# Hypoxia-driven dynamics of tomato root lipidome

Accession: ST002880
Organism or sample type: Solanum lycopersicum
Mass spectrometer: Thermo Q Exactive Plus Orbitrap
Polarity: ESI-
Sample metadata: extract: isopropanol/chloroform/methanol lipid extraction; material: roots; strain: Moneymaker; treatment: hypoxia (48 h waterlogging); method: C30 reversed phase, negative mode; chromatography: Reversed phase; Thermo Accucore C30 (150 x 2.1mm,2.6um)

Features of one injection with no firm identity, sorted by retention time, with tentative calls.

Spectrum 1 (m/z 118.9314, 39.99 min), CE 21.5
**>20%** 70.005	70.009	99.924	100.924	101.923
Likely inorganic or metal-containing ion. The spectrum may be mixed.

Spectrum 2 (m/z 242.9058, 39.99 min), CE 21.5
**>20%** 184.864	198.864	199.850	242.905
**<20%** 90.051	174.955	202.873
Likely inorganic or metal-containing ion.

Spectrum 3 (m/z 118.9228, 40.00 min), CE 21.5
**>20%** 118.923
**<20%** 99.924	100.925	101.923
Likely inorganic or metal-containing ion.

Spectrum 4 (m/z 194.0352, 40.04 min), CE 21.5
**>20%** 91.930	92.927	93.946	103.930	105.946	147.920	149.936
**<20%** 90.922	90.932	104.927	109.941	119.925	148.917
Likely inorganic or metal-containing ion. The spectrum may be mixed.

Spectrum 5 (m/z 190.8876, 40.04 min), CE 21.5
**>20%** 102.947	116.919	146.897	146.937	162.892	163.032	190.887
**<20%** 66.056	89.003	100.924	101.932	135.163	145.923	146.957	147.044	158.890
Likely inorganic or metal-containing ion. The spectrum may be mixed.

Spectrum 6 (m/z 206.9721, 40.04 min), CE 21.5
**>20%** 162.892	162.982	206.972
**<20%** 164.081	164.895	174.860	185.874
Likely inorganic or metal-containing ion. The spectrum may be mixed.

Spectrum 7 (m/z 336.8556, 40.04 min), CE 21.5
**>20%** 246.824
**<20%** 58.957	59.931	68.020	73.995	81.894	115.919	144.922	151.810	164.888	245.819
Likely inorganic or metal-containing ion. This scan alone may not settle the call.

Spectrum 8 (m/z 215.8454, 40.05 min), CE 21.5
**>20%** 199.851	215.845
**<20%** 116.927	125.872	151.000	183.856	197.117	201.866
Likely inorganic or metal-containing ion.

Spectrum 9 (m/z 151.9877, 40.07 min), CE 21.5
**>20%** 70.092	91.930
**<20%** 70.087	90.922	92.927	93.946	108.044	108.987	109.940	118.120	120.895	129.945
Likely inorganic or metal-containing ion.

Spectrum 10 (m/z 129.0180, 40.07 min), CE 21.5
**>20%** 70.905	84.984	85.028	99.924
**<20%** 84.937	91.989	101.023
Likely inorganic or metal-containing ion. The spectrum may be mixed.

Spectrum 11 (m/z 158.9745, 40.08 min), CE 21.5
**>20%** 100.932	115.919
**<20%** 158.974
Likely inorganic or metal-containing ion.

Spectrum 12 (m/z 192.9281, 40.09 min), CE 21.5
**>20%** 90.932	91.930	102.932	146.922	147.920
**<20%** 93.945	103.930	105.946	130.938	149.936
Likely inorganic or metal-containing ion.

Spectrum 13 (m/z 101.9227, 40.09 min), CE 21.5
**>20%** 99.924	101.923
Likely inorganic or metal-containing ion. The spectrum may be mixed.

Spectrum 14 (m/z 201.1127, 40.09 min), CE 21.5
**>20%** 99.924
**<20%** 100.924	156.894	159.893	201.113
Likely inorganic or metal-containing ion. The spectrum may be mixed.

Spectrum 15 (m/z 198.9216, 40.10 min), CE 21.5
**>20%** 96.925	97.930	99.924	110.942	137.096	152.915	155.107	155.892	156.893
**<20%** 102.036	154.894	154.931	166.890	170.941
Likely inorganic or metal-containing ion. The spectrum may be mixed.

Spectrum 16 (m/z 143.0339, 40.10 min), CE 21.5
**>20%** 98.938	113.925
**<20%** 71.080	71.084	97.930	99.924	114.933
Likely inorganic or metal-containing ion. The spectrum may be mixed.

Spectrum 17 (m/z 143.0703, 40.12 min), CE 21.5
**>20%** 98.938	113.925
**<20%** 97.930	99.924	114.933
Likely inorganic or metal-containing ion. The spectrum may be mixed.

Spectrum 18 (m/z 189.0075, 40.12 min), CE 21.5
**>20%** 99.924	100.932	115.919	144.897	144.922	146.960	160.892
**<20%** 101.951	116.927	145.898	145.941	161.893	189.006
Likely inorganic or metal-containing ion.

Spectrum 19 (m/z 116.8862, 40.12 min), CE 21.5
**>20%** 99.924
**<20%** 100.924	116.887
Likely inorganic or metal-containing ion. This scan alone may not settle the call. The spectrum may be mixed.

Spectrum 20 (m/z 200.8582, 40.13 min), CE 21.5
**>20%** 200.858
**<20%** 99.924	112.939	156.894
Likely inorganic or metal-containing ion. This scan alone may not settle the call.

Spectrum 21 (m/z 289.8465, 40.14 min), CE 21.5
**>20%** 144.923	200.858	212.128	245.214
Likely inorganic or metal-containing ion. This scan alone may not settle the call.

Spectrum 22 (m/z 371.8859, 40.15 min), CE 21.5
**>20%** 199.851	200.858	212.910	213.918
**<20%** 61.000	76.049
Likely inorganic or metal-containing ion.

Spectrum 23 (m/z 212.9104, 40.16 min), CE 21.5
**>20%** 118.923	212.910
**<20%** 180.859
Likely inorganic or metal-containing ion.

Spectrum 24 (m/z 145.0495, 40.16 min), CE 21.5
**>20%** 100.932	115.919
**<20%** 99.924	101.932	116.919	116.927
Likely inorganic or metal-containing ion. The spectrum may be mixed.

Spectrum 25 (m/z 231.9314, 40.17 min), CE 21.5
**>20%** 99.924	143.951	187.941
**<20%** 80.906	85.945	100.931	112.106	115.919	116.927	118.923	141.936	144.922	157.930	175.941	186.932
Likely inorganic or metal-containing ion.
